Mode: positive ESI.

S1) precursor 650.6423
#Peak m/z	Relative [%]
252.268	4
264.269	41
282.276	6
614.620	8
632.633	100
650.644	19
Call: Main product ions: 632.633 C42H82NO2+, 614.620 C42H80NO+, 264.269 C18H34N+. A weak lead: Cer 42:1;O2, C42H83NO3, [M+H]+. Estimated probability 0.54. Retention time: 533 s.

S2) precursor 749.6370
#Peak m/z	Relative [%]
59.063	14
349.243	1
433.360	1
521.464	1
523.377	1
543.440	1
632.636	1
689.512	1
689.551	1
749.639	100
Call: Ion formula probably C45H85N2O6+. Another ion of the same compound would help confirm this. Retention time: 534 s.

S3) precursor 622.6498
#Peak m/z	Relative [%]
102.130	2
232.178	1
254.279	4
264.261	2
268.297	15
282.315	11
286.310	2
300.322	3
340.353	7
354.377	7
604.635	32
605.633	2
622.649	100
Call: Composition C41H84NO2+; not identified further. A better scan would help confirm this. Retention time: 543 s.

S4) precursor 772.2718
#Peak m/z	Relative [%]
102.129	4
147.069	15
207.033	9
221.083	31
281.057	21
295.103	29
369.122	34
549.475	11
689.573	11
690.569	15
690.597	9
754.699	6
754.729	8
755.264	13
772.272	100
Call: Likely siloxane background ion. Estimated probability 0.95. Retention time: 544 s.

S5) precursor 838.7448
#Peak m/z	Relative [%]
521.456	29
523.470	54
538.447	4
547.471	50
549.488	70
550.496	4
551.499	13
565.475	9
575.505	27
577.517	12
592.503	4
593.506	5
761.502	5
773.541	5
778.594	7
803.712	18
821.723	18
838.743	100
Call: Neutral losses: NH3 to 821.723, H2O + NH3 to 803.712. Retention time: 544 s.

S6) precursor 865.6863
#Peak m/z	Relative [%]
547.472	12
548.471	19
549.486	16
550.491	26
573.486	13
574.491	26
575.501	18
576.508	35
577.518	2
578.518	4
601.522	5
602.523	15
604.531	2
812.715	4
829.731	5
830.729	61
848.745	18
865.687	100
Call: Composition C53H94NaO7+; not identified further. Class: Glycerolipids. Another ion of the same compound would help confirm this. Estimated probability 0.91. Retention time: 545 s.

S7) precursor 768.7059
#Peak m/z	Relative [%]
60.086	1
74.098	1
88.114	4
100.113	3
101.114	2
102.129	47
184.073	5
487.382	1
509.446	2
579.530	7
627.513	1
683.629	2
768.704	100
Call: Ion formula probably C47H94NO6+. A better scan would help confirm this. Retention time: 547 s.

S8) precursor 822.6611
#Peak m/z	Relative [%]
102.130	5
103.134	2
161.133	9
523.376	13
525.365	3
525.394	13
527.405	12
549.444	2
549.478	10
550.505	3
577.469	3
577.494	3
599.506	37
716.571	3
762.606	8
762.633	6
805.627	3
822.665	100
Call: Fragment formulas: 525.394 C34H53O4+, 523.376 C34H51O4+, 161.133 C12H17+. Ion formula probably C52H88NO6+. Class: Glycerolipids. Estimated probability 0.88. Retention time: 549 s.

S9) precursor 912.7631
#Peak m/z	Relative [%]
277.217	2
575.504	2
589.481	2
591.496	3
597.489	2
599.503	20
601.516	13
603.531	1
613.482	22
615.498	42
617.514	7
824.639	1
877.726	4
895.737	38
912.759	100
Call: Fragment formulas: 895.737 C57H99O7+, 615.498 C39H67O5+. Ion formula probably C57H102NO7+. Retention time: 550 s.

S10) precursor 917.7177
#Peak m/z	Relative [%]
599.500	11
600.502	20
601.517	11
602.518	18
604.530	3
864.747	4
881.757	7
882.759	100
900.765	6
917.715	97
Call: Composition C57H98NaO7+; not identified further. Another ion of the same compound would help confirm this. Retention time: 550 s.

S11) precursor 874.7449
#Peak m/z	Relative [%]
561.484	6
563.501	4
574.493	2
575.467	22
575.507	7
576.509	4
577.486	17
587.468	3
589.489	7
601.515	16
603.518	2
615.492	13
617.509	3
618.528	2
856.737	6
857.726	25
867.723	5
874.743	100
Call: Ion formula probably C54H100NO7+. Estimated probability 0.88. Retention time: 553 s.

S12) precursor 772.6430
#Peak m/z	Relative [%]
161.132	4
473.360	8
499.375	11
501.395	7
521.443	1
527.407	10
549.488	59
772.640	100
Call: Fragment formulas: 549.488 C35H65O4+, 499.375 C32H51O4+. Ion formula probably C48H86NO6+. Retention time: 557 s.

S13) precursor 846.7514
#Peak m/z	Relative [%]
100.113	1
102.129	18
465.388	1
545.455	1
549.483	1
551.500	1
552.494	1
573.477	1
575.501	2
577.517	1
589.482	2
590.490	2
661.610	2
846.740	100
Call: Fragment formulas: 661.610 C43H81O4+, 589.482 C37H65O5+, 575.501 C37H67O4+. Ion formula probably C53H100NO6+. Retention time: 559 s.

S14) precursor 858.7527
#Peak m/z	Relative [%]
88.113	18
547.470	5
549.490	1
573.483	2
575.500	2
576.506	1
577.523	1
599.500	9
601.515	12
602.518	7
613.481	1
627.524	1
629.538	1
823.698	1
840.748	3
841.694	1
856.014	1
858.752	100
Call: Ion formula probably C54H100NO6+. A better scan would help confirm this. Retention time: 562 s.

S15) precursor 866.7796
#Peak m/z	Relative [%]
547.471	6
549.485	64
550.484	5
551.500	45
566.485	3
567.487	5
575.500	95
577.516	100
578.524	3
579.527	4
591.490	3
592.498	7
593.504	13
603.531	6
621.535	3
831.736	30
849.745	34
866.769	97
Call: Peaks explained: 577.516 C37H69O4+, 550.484 C34H64NO4+, 549.485 C35H65O4+. Composition C53H104NO7+; not identified further. Retention time: 562 s.

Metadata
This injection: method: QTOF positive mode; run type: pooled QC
Data set: Metabolomics Workbench ST000777 - GNPS - Metabolic Adaptations to Chronic and Acute Exercise in Overweight Adults (ATX-Study) preliminary data
